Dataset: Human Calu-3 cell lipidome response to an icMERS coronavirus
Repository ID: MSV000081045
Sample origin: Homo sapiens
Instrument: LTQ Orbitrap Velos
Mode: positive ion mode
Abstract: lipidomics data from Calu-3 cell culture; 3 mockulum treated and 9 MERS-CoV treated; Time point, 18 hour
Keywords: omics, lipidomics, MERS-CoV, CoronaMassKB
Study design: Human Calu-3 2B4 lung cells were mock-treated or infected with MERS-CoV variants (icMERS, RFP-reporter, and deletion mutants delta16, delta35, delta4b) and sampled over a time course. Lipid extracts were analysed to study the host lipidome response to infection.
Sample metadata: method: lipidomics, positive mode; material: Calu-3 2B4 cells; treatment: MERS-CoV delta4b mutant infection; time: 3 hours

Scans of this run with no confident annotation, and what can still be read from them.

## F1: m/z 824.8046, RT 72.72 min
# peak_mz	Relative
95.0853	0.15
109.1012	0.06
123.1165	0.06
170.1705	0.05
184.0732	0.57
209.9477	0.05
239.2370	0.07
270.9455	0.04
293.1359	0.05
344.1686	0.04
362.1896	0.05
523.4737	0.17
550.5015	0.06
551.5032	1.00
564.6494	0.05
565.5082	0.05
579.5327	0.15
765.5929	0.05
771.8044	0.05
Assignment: Low-mass fragments fit 123.1165 C9H15+, 109.1012 C8H13+, 95.0853 C7H11+. No formula scored well. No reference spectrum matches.

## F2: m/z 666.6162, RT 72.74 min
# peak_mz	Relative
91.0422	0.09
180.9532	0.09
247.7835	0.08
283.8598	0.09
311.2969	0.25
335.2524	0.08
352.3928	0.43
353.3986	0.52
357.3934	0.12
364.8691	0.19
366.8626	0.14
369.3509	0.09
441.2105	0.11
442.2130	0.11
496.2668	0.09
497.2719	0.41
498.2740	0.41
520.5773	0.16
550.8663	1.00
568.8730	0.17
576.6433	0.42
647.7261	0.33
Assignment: Composition C45H80NO2+; not identified further. A better scan would help confirm this.

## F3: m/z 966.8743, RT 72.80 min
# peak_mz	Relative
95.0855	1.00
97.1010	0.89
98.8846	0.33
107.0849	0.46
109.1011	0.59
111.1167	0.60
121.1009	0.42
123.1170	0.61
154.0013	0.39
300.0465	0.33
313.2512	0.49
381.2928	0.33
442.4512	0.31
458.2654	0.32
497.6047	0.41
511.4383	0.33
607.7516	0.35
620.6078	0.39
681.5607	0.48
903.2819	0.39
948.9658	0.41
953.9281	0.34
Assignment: Tentative composition C63H114NO5+. The selected precursor is its M+2 isotope peak.

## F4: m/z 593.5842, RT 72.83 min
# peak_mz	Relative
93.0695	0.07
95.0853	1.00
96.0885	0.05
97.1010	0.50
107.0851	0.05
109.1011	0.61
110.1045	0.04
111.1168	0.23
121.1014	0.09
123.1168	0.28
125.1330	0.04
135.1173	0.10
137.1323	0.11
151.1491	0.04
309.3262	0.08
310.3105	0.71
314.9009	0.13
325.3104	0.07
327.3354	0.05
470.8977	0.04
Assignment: Low-mass fragments fit 137.1323 C10H17+, 135.1173 C10H15+, 123.1168 C9H15+, 121.1014 C9H13+, 111.1168 C8H15+, 109.1011 C8H13+, 97.1010 C7H13+, 95.0853 C7H11+, 93.0695 C7H9+. No formula scored well. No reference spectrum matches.

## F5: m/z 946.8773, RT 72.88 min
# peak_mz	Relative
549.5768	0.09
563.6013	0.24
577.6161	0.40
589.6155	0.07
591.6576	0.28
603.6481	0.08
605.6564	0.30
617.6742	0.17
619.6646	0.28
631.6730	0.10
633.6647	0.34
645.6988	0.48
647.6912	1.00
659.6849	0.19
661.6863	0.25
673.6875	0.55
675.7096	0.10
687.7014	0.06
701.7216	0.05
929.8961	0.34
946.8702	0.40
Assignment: Composition C60H116NO6+; not identified further. A better scan would help confirm this.

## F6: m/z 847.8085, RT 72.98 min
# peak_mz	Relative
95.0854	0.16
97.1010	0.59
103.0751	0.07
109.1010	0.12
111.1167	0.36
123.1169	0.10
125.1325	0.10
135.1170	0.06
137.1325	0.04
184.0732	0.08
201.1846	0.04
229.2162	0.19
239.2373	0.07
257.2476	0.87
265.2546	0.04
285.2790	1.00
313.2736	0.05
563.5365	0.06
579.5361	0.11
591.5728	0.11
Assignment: Tentative composition C55H107O5+.
Peak assignments: m/z 591.5728 C39H75O3+; m/z 579.5361 C37H71O4+; m/z 313.2736 C19H37O3+; m/z 285.2790 C18H37O2+; m/z 257.2476 C16H33O2+; m/z 239.2373 C16H31O+; m/z 229.2162 C14H29O2+; m/z 201.1846 C12H25O2+; m/z 137.1325 C10H17+; m/z 135.1170 C10H15+; m/z 125.1325 C9H17+; m/z 123.1169 C9H15+; m/z 111.1167 C8H15+; m/z 109.1010 C8H13+; m/z 103.0751 C5H11O2+; m/z 97.1010 C7H13+; m/z 95.0854 C7H11+

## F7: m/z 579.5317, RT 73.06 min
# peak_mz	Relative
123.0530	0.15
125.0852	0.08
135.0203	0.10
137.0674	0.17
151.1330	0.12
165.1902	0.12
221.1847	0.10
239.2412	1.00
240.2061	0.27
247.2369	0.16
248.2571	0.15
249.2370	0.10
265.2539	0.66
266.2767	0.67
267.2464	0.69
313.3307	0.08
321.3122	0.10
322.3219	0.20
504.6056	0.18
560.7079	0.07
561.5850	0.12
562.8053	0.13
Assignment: Composition C37H71O4+; not identified further. A better scan would help confirm this.

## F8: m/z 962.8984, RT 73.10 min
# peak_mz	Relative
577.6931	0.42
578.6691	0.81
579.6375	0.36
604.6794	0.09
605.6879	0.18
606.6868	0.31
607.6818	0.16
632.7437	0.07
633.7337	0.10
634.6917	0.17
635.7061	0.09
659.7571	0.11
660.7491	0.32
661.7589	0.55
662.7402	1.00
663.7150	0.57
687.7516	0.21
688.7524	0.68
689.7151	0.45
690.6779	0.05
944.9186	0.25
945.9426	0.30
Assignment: Tentative composition C61H118NO6+. The selected precursor is its M+2 isotope peak.
